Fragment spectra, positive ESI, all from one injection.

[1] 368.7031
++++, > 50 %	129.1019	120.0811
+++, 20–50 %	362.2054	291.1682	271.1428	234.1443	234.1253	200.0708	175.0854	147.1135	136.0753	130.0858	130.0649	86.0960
Fragments with one fitting formula: 130.0649 C9H8N+, 129.1019 C6H13N2O+, 120.0811 C8H10N+, 86.0960 C5H12N+. RT 2.9 min.

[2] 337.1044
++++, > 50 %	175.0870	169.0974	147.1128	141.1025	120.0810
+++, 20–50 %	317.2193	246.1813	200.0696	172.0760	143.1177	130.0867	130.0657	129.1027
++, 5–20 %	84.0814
Fragments with one fitting formula: 169.0974 C8H13N2O2+, 147.1128 C6H15N2O2+, 143.1177 C7H15N2O+, 141.1025 C7H13N2O+, 130.0867 C6H12NO2+, 130.0657 C9H8N+, 129.1027 C6H13N2O+, 120.0810 C8H10N+, 84.0814 C5H10N+. RT 2.9 min.

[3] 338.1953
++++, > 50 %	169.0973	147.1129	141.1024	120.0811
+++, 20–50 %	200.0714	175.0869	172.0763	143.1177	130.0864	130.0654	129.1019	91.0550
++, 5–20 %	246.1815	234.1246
Fragments with one fitting formula: 147.1129 C6H15N2O2+, 143.1177 C7H15N2O+, 141.1024 C7H13N2O+, 130.0864 C6H12NO2+, 130.0654 C9H8N+, 129.1019 C6H13N2O+, 120.0811 C8H10N+. RT 2.9 min.

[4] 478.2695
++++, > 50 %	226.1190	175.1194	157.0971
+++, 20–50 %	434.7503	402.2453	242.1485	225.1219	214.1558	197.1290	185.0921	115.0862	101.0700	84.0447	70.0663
Fragments with one fitting formula: 157.0971 C7H13N2O2+, 115.0862 C5H11N2O+, 84.0447 C4H6NO+. RT 3.0 min.

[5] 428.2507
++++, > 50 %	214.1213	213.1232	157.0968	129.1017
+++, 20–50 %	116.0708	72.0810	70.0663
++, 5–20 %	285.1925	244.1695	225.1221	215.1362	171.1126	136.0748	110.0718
Ion formula probably C19H34N5O6+. RT 3.0 min.
Peak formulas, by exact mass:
  72.0810 = C4H10N+
  110.0718 = C5H8N3+
  116.0708 = C5H10NO2+
  129.1017 = C6H13N2O+
  136.0748 = C6H8N4+•
  157.0968 = C7H13N2O2+
  171.1126 = C8H15N2O2+
  213.1232 = C10H17N2O3+
  214.1213 = C12H14N4+•
  225.1221 = C9H15N5O2+•
  244.1695 = C16H22NO+ loss of C3H12N4O5
  285.1925 = C13H25N4O3+ loss of C6H9NO3

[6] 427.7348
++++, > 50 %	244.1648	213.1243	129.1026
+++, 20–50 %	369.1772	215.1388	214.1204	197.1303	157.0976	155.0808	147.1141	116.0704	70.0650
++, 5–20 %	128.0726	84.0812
Fragments with one fitting formula: 157.0976 C7H13N2O2+, 129.1026 C6H13N2O+, 116.0704 C5H10NO2+, 84.0812 C5H10N+, 70.0650 C4H8N+. RT 3.0 min.

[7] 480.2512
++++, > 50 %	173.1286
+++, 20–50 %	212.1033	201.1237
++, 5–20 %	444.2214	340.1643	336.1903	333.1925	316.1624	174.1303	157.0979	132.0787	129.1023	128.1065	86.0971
Fragments with one fitting formula: 173.1286 C8H17N2O2+, 129.1023 C6H13N2O+. RT 3.1 min.

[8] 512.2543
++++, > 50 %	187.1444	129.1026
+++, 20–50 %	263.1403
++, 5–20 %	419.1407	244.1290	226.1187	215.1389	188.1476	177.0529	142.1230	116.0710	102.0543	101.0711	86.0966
Fragments with one fitting formula: 142.1230 C8H16NO+, 129.1026 C6H13N2O+, 116.0710 C5H10NO2+, 101.0711 C4H9N2O+, 86.0966 C5H12N+. RT 3.1 min.

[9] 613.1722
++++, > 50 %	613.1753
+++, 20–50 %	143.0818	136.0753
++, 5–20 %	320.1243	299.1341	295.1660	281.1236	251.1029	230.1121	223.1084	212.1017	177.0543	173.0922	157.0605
Fragments with one fitting formula: 173.0922 C7H13N2O3+, 157.0605 C6H9N2O3+, 143.0818 C6H11N2O2+. RT 3.1 min.

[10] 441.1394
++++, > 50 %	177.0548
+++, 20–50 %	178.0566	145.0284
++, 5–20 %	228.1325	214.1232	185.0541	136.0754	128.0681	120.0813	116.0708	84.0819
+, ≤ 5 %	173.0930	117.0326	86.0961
Ion formula probably C20H25O11+. A better scan would help confirm this. RT 3.1 min.
Peak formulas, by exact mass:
  145.0284 = C9H5O2+
  177.0548 = C10H9O3+

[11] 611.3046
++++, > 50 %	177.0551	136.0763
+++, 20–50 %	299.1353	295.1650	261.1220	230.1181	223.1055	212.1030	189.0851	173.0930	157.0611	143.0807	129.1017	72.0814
C27H43N6O10+; most likely C27H42N6O10 as [M+H]+. No structure assigned. RT 3.2 min.
Peak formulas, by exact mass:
  72.0814 = C4H10N+
  129.1017 = C6H13N2O+
  136.0763 = C8H10NO+
  143.0807 = C6H11N2O2+
  157.0611 = C6H9N2O3+
  173.0930 = C7H13N2O3+
  177.0551 = C10H9O3+
  212.1030 = C9H14N3O3+
  230.1181 = C14H16NO2+
  261.1220 = C12H15N5O2+•
  295.1650 = C15H23N2O4+
  299.1353 = C12H19N4O5+

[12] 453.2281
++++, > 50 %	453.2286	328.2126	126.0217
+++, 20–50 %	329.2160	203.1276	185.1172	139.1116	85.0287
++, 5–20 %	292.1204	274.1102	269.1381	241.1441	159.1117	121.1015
C19H37N2O8S+; most likely C19H36N2O8S as [M+H]+. No structure assigned. RT 3.2 min.
Structure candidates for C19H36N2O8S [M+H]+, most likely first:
  C[N+](C)(C)CC(CC(=O)[O-])OC(=O)CCCCCCCCC(=O)NCCS(=O)(=O)O (in silico) (0.21)
  not listed (0.79)
Peak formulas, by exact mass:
  85.0287 = C4H5O2+
  121.1015 = C9H13+
  126.0217 = C2H8NO3S+
  139.1116 = C9H15O+
  185.1172 = C10H17O3+
  203.1276 = C10H19O4+
  241.1441 = C13H21O4+
  269.1381 = C14H21O5+ loss of C5H16N2O3S
  274.1102 = C12H20NO4S+ loss of C7H17NO4
  328.2126 = C17H30NO5+ loss of C2H7NO3S
  453.2286 = precursor

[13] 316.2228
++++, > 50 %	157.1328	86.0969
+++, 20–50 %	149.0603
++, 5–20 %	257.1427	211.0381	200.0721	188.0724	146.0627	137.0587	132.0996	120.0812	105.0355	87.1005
Ion formula probably C15H30N3O4+. A better scan would help confirm this. RT 3.2 min.
Peak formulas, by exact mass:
  86.0969 = C5H12N+
  120.0812 = C8H10N+ loss of C7H20N2O4
  137.0587 = C6H7N3O+•
  149.0603 = C9H9O2+ loss of C6H21N3O2
  157.1328 = C8H17N2O+ loss of C7H13NO3

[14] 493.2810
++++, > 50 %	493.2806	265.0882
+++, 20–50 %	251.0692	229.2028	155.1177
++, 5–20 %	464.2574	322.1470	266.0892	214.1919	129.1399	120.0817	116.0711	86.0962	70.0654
[M+H]+ of C28H36N4O4; a weak lead is O=C1CC2NCCCNCCCCN(CCCN1)C(=O)C1c3c(cccc32)OC1c1ccc(O)cc1 or something close to it. RT 3.2 min.
Structure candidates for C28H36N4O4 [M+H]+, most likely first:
  O=C1C2c3cc(ccc3OC2c2ccc(O)cc2)C2CC(O)=NCCCN1CCCCNCCCN2 (0.27)
  O=C1CC2NCCCNCCCCN(CCCN1)C(=O)C=Cc1ccc(O)c(c1)Oc1ccc2cc1 (0.15)
  O=C1CC2NCCCNCCCCN(CCCN1)C(=O)C1c3c(cccc32)OC1c1ccc(O)cc1 (0.14)
  not listed (0.44)
Peak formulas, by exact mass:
  70.0654 = C4H8N+
  86.0962 = C5H12N+
  116.0711 = C5H10NO2+
  120.0817 = C8H10N+
  155.1177 = C8H15N2O+
  214.1919 = C11H24N3O+
  229.2028 = C11H25N4O+
  251.0692 = C14H9N3O2+•
  265.0882 = C20H11N+•
  493.2806 = precursor

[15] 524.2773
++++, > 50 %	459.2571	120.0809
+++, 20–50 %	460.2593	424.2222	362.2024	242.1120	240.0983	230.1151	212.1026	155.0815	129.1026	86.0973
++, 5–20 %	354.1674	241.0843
Fragments with one fitting formula: 155.0815 C7H11N2O2+, 129.1026 C6H13N2O+, 120.0809 C8H10N+. RT 3.3 min.

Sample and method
Species: Acinonyx jubatus
MS platform: maXis
Material: feces
Health: healthy
Treatment: Special Beef diet
Project: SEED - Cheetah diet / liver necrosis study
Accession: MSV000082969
